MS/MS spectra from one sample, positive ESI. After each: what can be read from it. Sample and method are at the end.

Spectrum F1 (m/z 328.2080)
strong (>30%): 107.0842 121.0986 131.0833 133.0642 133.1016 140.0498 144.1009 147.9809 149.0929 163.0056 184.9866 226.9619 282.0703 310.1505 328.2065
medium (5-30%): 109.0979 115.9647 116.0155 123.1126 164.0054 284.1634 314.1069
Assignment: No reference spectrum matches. Formula: undetermined. Fragments with one fitting formula: 133.1016 C10H13+. Retention 2.7 min. CE 15.

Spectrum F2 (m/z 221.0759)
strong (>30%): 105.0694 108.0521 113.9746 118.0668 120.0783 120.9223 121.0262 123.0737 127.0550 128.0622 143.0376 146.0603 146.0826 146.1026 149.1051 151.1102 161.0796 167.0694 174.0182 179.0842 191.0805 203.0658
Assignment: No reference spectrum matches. Formula: undetermined. Mass differences fit H2O to 203.0658. Fragments with one fitting formula: 127.0550 C10H7+. Retention 2.9 min. CE 15.

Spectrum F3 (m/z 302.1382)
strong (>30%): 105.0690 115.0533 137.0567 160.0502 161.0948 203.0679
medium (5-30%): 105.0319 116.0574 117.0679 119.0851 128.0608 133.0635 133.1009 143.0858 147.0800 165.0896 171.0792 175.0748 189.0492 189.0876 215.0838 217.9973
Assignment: Best ion formula, uncertain: C17H20NO4+. Retention 3.1 min. CE 15.

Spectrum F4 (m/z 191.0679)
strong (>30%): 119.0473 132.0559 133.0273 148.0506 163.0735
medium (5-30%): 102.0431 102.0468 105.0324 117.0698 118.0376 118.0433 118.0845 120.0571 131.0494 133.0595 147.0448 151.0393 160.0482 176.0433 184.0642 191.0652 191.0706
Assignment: Best ion formula, uncertain: C9H12NaO3+. Confidence 0.71. Retention 3.2 min. CE 15.
Peaks: 117.0698 = C9H9+ (loss of H3NaO3); 119.0473 = C6H8NaO+ (loss of C3H4O2); 131.0494 = C9H7O+ (loss of H5NaO2); 163.0735 = C8H12NaO2+ (loss of CO)

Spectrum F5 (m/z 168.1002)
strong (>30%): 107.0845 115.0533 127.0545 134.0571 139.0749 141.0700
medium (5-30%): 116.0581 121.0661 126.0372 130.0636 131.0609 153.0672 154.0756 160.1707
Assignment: Best ion formula, uncertain: C9H14NO2+. A better scan would help confirm this. Some main peaks are unassigned, so the spectrum may be mixed. Retention 2.7 min. CE 15.

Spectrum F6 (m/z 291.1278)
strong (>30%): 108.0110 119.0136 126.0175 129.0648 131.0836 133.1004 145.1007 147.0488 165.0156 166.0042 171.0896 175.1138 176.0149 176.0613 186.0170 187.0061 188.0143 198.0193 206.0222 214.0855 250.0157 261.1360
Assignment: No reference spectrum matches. Formula: undetermined. Retention 3.3 min. CE 15.

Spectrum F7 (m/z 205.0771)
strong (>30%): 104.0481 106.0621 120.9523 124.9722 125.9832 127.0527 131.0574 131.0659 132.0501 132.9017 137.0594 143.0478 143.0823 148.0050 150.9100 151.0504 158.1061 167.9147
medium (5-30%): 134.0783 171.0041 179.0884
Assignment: Best ion formula, uncertain: C12H11O3+. The selected precursor is its M+2 isotope peak. Retention 3.3 min. CE 15.

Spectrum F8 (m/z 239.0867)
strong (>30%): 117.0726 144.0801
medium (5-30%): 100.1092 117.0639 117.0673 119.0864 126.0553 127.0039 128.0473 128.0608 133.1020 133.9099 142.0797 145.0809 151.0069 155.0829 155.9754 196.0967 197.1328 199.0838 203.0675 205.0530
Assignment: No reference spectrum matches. Formula: undetermined. Fragments with one fitting formula: 133.1020 C10H13+, 119.0864 C9H11+. Retention 2.6 min. CE 15.

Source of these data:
MS platform: Waters SYNAPT G2-S
